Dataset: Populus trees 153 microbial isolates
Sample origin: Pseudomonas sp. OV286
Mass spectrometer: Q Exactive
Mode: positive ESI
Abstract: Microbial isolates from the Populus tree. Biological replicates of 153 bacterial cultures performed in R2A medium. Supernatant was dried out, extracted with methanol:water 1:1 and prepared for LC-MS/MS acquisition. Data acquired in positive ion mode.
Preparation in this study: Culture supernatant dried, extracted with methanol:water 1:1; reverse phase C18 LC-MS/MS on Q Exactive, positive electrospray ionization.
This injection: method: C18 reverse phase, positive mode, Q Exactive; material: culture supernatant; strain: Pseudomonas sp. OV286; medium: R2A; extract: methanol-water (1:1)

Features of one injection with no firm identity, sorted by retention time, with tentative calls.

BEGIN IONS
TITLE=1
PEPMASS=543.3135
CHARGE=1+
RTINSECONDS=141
284.1605 999 C13H22N3O4+
430.2297 629 C18H32N5O7+
369.2496 611
355.1976 511 C16H27N4O5+
543.3134 461 precursor
171.0764 275 C7H11N2O3+
397.2445 239 C19H33N4O5+
440.2863 225 C21H38N5O5+
227.1390 178 C11H19N2O3+
468.2819 168 C22H38N5O6+
199.1440 159 C10H19N2O2+
256.1656 147 C12H22N3O3+
327.2028 141
147.0764 105 C5H11N2O3+
END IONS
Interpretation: Likely formula C24H42N6O8 ([M+H]+, ion C24H43N6O8+).

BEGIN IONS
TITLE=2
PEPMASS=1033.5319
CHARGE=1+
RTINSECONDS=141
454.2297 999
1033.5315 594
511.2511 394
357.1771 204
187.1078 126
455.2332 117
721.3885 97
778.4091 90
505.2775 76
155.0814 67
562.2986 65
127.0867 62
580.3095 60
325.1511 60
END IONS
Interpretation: By mass alone: 155.0814 C7H11N2O2+, 127.0867 C6H11N2O+.

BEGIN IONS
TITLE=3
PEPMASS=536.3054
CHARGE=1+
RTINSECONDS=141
536.3055 999 precursor
492.2795 809 C22H39N5NaO6+
393.2109 204 C17H30N4NaO5+
493.2827 139
437.2372 124 C19H34N4NaO6+
419.2264 26
347.2057 25
294.1428 23
394.2144 22
211.1440 21
375.2006 21
438.2385 18
299.0615 13
226.1545 12
END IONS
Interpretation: Tentative composition C24H43N5NaO7+.

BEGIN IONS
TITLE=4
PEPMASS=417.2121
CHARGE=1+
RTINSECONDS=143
173.0921 999 C7H13N2O3+
217.1336 352 C13H17N2O+
245.1285 135 C14H17N2O2+
155.0815 114 C7H11N2O2+
127.0866 112 C6H11N2O+
263.1392 90 C14H19N2O3+
185.0920 69 C8H13N2O3+
174.0955 53
302.1501 48 C16H20N3O3+
320.1605 46 C16H22N3O4+
188.0704 42 C11H10NO2+
213.0869 40 C9H13N2O4+
218.1372 39
103.0389 28
END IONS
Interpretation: Tentatively O=C(O)CNC(=O)C1CCCN1C(=O)C(Cc1ccccc1)NC(=O)C1CCCN1 or a related isomer (C21H28N4O5, [M+H]+).
Ranked candidates for C21H28N4O5 [M+H]+: O=C(O)CNC(=O)C1CCCN1C(=O)C(Cc1ccccc1)NC(=O)C1CCCN1 (0.52); something else (0.48)

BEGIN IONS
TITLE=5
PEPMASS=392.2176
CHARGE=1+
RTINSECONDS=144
229.1548 999 C11H21N2O3+
233.1285 288 C13H17N2O2+
279.1340 272 C14H19N2O4+
136.0757 215 C8H10NO+
120.0808 201 C8H10N+
261.1235 154 C14H17N2O3+
166.0863 124 C9H12NO2+
392.2178 103 precursor
329.0795 92
230.1585 87
149.0235 83 C8H5O3+
271.1655 73 C13H23N2O4+
183.1492 64 C10H19N2O+
355.1862 48
END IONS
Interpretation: Tentatively Tyr-Pro-Ile, CCC(C)C(NC(=O)C1CCCN1C(=O)C(N)Cc1ccc(O)cc1)C(=O)O or a related isomer (C20H29N3O5, [M+H]+).

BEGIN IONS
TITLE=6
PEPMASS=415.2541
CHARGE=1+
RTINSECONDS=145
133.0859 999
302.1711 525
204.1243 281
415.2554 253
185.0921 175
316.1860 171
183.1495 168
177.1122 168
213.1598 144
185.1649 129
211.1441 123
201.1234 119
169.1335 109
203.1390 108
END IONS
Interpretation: Ion formula C18H39O10+; adduct and structure open. This scan alone may not settle the call.

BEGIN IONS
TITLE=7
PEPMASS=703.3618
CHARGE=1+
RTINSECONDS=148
529.2616 999 C22H37N6O9+
511.2510 881
299.2078 850 C14H27N4O3+
327.2028 842
398.1676 693
501.2672 615
228.1343 555 C10H18N3O3+
175.1078 367 C7H15N2O3+
394.1727 356
416.1778 343
370.1974 338 C17H28N3O6+
271.1288 309 C12H19N2O5+
610.3207 293 C27H44N7O9+
412.1829 286
END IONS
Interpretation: Tentative composition C29H51N8O12+.

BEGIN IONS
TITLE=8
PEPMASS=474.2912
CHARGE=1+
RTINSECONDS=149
103.0390 999 C4H7O3+
133.0860 775 C6H13O3+
286.1399 467 C12H20N3O5+
258.1451 385 C11H20N3O4+
177.1122 245 C8H17O4+
189.1233 204 C8H17N2O3+
175.0965 194 C8H15O4+
147.0653 166 C6H11O4+
429.2338 160 C19H33N4O7+
371.2281 145 C17H31N4O5+
131.0703 139 C6H11O3+
263.1391 138
235.1178 127 C10H19O6+
198.0760 93 C9H12NO4+
END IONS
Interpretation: Likely formula C21H39N5O7 ([M+H]+, ion C21H40N5O7+). This scan alone may not settle the call.

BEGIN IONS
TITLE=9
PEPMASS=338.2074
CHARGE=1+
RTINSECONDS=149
167.1543 999 C10H19N2+
223.1441 913 C12H19N2O2+
195.1491 846 C11H19N2O+
128.0706 133 C6H10NO2+
241.1546 94 C12H21N2O3+
224.1477 82
168.1575 71
338.2072 69 precursor
196.1526 61
242.1579 16
100.0758 13
211.1440 11
END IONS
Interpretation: Likely formula C17H27N3O4 ([M+H]+, ion C17H28N3O4+). Class: Carboxylic acids and derivatives.

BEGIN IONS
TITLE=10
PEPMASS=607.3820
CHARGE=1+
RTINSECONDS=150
213.1234 999 C10H17N2O3+
296.1969 835 C15H26N3O3+
197.1284 336 C10H17N2O2+
395.2652 263 C20H35N4O4+
367.2704 204
169.1336 119 C9H17N2O+
297.2004 96
214.1270 64
116.0706 54 C5H10NO2+
396.2694 40
368.2737 37
312.1915 33
492.3179 27
198.1319 23
END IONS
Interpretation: Tentatively CC(C)C(NC(=O)C1CCCN1)C(=O)NC(C(=O)NC(C(=O)N1CCCC1C(=O)N1CCCC1C(=O)O)C(C)C)C(C)C or a related isomer (C30H50N6O7, [M+H]+). Class: Polypeptides.
Ranked candidates for C30H50N6O7 [M+H]+: CC(C)C(NC(=O)C1CCCN1)C(=O)NC(C(=O)NC(C(=O)N1CCCC1C(=O)N1CCCC1C(=O)O)C(C)C)C(C)C (0.65); CC(C)C(N)C(=O)N1CCCC1C(=O)NC(C(=O)NC(C(=O)N1CCCC1C(=O)N1CCCC1C(=O)O)C(C)C)C(C)C (in silico) (0.04); something else (0.31)

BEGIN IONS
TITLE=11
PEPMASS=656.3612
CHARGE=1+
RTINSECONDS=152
302.1711 999 C13H24N3O5+
656.3615 364 precursor
242.1136 347 C10H16N3O4+
327.2029 300 C14H31O8+
355.1976 259 C15H31O9+
543.2772 251 C22H43N2O13+
171.0765 208 C7H11N2O3+
303.1747 104
284.1604 99 C13H22N3O4+
227.1389 64 C11H19N2O3+
373.2082 61 C15H33O10+
544.2809 51
143.0815 46 C6H11N2O2+
199.1441 41 C10H19N2O2+
END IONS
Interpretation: Tentative composition C28H54N3O14+. This ion alone may not settle the call.

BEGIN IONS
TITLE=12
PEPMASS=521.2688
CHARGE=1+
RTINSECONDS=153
477.2822 999 C22H41N2O9+
227.1027 642 C10H15N2O4+
364.1978 302 C16H30NO8+
199.1078 263 C9H15N2O3+
295.1656 229 C15H23N2O4+
136.0757 223 C8H10NO+
521.2698 209 precursor
478.2860 190
183.1239 165
141.1021 125 C7H13N2O+
460.2563 117 C22H38NO9+
418.2343 114
390.1661 99
132.1017 83 C6H14NO2+
END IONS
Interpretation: Tentative composition C23H41N2O11+. This scan alone may not settle the call.

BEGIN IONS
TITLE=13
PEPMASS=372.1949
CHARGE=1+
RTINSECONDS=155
185.1107 999 C9H17N2S+
275.1424 530 C12H23N2O3S+
116.0529 462 C5H10NS+
241.1006 369 C11H17N2O2S+
213.1057 349 C10H17N2OS+
241.1549 251 C12H21N2O3+
372.1952 234 precursor
201.1235 194 C9H17N2O3+
151.1232 110 C9H15N2+
104.0529 96 C4H10NS+
201.1382 94 C13H17N2+
310.2123 91 C16H28N3O3+
229.1345 81 C14H17N2O+
257.1286 72 C15H17N2O2+
END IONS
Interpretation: Likely formula C17H29N3O4S ([M+H]+, ion C17H30N3O4S+). This scan alone may not settle the call.

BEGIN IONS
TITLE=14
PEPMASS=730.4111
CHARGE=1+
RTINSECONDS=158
730.4110 999 precursor
686.3849 618 C32H53N7NaO8+
687.3875 168
589.3320 49 C27H46N6NaO7+
633.3587 35
712.3997 15
446.2726 13
634.3607 10
490.3005 8
536.3063 7
687.4477 7
433.2421 6
629.3633 6
END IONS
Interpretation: [M+Na]+ of C34H57N7O9; probably CC(C)C(NC(=O)C(NC(=O)C1CCCN1C(=O)C(N)C(C)O)C(C)C)C(=O)NC(C(=O)N1CCCC1C(=O)N1CCCC1C(=O)O)C(C)C or a near isomer. This ion alone may not settle the call.

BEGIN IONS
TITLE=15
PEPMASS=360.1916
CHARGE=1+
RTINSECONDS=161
217.1336 999 C13H17N2O+
118.0862 815 C5H12NO2+
213.1233 624 C10H17N2O3+
245.1284 469 C14H17N2O2+
197.1284 371 C10H17N2O2+
120.0807 193 C8H10N+
116.0706 140 C5H10NO2+
218.1370 94
225.1233 83 C11H17N2O3+
119.0895 80
198.1318 77
360.1918 71 precursor
263.1389 71 C14H19N2O3+
246.1320 55
END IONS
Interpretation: Tentatively Pro-Phe-Pro, O=C(NC(Cc1ccccc1)C(=O)N1CCCC1C(=O)O)C1CCCN1 or a related isomer (C19H25N3O4, [M+H]+).
Ranked candidates for C19H25N3O4 [M+H]+: Pro-Phe-Pro, O=C(NC(Cc1ccccc1)C(=O)N1CCCC1C(=O)O)C1CCCN1 (0.28); Phe-Pro-Pro, NC(Cc1ccccc1)C(=O)N1CCCC1C(=O)N1CCCC1C(=O)O (0.22); something else (0.50)
